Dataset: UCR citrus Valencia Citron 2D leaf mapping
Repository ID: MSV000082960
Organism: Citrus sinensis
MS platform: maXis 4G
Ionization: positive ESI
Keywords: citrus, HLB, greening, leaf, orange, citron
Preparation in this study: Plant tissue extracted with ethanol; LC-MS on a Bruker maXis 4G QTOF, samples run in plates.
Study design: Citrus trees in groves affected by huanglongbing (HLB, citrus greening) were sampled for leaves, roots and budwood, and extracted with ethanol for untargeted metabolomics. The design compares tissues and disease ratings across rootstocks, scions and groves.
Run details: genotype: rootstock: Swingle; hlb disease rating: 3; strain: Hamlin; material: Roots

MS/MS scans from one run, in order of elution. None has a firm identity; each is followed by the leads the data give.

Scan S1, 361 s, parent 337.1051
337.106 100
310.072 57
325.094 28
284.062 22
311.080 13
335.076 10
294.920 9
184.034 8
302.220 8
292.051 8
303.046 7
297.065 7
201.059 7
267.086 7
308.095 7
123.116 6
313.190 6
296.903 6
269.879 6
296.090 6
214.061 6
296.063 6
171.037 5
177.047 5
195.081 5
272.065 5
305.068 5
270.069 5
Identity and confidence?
Tentative composition C18H18NaO5+. Another ion of the same compound would help confirm this. Some main peaks are unassigned, so the spectrum may be mixed.

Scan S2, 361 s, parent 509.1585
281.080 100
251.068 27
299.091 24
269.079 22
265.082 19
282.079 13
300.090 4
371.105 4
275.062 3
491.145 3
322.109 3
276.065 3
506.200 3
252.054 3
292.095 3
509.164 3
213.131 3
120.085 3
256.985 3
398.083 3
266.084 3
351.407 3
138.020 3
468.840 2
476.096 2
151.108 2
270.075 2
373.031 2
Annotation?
Ion C29H26NaO7+, likely [M+Na]+ of C29H26O7; structure open. This scan alone may not settle the call. (p = 0.86).
Fragment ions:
  m/z 251.068 C14H12NaO3+
  m/z 265.082 C15H14NaO3+
  m/z 509.164 precursor

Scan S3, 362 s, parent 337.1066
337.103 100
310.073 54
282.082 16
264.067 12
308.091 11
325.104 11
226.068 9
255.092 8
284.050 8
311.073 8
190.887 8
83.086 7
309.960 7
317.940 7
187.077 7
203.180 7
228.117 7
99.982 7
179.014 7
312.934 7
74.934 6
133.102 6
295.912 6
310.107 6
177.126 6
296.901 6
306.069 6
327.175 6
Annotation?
Tentative composition C18H18NaO5+. Another ion of the same compound would help confirm this.

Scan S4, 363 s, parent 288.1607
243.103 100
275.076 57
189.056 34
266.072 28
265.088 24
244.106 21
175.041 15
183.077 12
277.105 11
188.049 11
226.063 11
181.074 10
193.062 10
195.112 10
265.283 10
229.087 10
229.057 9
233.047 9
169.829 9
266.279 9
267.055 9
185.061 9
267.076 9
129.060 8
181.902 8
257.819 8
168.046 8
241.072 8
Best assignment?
Tentative composition C17H22NO3+.

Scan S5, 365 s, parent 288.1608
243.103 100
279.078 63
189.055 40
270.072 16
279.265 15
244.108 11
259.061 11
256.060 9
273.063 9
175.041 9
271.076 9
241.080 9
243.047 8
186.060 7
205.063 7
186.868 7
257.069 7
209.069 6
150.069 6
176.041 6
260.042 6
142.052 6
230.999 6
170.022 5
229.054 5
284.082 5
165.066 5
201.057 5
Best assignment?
Tentative composition C17H22NO3+. (p = 0.58).
Fragment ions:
  m/z 142.052 C6H8NO3+ (loss of C11H14)
  m/z 175.041 C10H7O3+ (loss of C7H15N)
  m/z 189.055 C11H9O3+ (loss of C6H13N)
  m/z 243.103 C15H15O3+ (loss of C2H7N)

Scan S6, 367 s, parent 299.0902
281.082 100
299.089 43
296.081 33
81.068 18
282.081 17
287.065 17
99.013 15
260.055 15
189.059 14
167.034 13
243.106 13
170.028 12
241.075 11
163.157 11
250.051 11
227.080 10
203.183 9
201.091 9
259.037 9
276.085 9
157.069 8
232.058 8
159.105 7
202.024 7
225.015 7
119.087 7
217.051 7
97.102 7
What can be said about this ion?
Tentative composition C15H16NaO5+. This scan alone may not settle the call.

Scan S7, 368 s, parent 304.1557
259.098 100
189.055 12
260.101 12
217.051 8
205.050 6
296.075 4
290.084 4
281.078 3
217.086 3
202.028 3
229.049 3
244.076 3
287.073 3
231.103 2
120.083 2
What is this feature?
Tentative composition C17H22NO4+. (p = 0.84).
Fragment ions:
  m/z 189.055 C11H9O3+ (loss of C6H13NO)
  m/z 205.050 C11H9O4+ (loss of C6H13N)
  m/z 217.051 C12H9O4+ (loss of C5H13N)
  m/z 259.098 C15H15O4+ (loss of C2H7N)

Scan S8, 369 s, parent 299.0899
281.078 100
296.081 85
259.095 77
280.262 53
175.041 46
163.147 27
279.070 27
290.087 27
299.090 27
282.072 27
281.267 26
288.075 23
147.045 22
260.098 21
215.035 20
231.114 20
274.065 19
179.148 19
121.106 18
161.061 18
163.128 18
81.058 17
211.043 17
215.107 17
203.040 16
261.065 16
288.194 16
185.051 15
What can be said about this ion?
Tentative composition C15H16NaO5+. This scan alone may not settle the call. Some main peaks are unassigned, so the spectrum may be mixed.

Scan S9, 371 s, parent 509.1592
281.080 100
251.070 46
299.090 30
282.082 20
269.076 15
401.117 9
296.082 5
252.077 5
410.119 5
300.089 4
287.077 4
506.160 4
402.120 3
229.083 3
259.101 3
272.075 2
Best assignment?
Ion C29H26NaO7+, likely [M+Na]+ of C29H26O7; structure open. This scan alone may not settle the call. (p = 0.85)

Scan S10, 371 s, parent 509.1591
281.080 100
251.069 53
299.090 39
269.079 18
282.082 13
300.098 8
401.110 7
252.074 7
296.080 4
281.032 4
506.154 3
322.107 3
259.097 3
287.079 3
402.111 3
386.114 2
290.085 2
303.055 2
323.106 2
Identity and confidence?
Ion C29H26NaO7+, likely [M+Na]+ of C29H26O7; structure open. This scan alone may not settle the call. (p = 0.85).
Fragment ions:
  m/z 269.079 C14H14NaO4+

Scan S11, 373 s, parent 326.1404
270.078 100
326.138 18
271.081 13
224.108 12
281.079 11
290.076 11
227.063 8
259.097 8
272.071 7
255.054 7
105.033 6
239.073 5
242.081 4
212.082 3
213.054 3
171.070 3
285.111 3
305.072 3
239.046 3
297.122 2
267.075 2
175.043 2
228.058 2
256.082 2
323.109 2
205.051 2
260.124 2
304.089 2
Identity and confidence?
Ion C19H20NO4+, likely [M+H]+ of C19H19NO4; structure open. This scan alone may not settle the call. (p = 0.71).
Fragment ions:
  m/z 105.033 C7H5O+
  m/z 224.108 C15H14NO+ (loss of C4H6O3)
  m/z 239.073 C15H11O3+ (loss of C4H9NO)
  m/z 259.097 C15H15O4+ (loss of C4H5N)
  m/z 270.078 C15H12NO4+ (loss of C4H8)
  m/z 326.138 precursor
Structure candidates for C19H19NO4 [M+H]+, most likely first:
  Buxifoliadine C, COc1cc2[nH]c3c(O)cccc3c(=O)c2c(O)c1CC=C(C)C: 0.10
  Junosine, CC(C)=CCc1c(O)cc2c(c1O)c(=O)c1cccc(O)c1n2C: 0.03
  Glycocitrine-I, CC(C)=CCc1c(O)cc(O)c2c(=O)c3cccc(O)c3n(C)c12: 0.03
  other: 0.84

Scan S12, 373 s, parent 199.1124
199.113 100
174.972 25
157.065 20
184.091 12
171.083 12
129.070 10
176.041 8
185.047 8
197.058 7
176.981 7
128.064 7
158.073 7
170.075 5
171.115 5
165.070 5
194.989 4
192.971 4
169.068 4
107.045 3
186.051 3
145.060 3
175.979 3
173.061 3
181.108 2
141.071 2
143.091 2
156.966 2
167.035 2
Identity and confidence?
The ion is C14H15O+. This scan alone may not settle the call.

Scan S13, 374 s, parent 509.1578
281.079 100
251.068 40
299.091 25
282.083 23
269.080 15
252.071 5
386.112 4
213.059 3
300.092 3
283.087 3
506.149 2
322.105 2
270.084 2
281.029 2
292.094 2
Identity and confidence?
Ion C29H26NaO7+, likely [M+Na]+ of C29H26O7; structure open. This scan alone may not settle the call. (p = 0.86).
Fragment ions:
  m/z 251.068 C14H12NaO3+

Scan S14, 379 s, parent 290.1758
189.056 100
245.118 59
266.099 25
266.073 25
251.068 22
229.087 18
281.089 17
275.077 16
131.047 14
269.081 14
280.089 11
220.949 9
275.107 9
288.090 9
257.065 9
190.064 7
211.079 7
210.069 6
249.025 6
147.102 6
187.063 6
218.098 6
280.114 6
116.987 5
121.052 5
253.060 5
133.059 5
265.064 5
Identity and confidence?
Tentative composition C17H24NO3+.

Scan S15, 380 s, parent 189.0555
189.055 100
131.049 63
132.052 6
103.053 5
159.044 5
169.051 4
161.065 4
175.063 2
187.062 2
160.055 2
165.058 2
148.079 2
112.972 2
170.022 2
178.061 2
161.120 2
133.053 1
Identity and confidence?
Ion C11H9O3+, likely [M+H]+ of C11H8O3; structure open. This scan alone may not settle the call. (p = 0.76).
Fragment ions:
  m/z 131.049 C9H7O+ (loss of C2H2O2)
  m/z 159.044 C10H7O2+ (loss of CH2O)
  m/z 189.055 precursor

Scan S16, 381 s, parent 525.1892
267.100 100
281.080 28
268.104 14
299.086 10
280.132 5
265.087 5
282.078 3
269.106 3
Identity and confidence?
Tentative composition C30H30NaO7+. (p = 0.68).
Fragment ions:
  m/z 265.087 C17H13O3+
  m/z 267.100 C15H16NaO3+

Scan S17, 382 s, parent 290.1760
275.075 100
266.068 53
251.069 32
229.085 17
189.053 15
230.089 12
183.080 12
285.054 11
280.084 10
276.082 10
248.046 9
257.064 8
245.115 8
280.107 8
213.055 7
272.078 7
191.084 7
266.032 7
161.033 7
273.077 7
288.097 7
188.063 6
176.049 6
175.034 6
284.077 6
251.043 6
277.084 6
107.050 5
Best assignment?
The ion is C17H24NO3+. This scan alone may not settle the call. Some main peaks are unassigned, so the spectrum may be mixed.

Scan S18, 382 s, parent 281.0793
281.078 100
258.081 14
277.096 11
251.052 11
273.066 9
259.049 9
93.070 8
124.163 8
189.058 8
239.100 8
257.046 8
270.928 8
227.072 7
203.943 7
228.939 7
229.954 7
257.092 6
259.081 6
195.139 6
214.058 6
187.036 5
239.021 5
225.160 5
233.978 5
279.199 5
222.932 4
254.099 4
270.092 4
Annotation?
Tentative composition C15H14NaO4+. Another ion of the same compound would help confirm this.

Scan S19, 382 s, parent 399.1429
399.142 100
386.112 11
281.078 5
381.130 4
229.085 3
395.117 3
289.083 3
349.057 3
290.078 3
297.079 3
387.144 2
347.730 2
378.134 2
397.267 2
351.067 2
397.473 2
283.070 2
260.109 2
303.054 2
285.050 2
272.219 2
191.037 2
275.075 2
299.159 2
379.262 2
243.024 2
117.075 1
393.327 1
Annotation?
The ion is C20H24NaO7+. This scan alone may not settle the call.
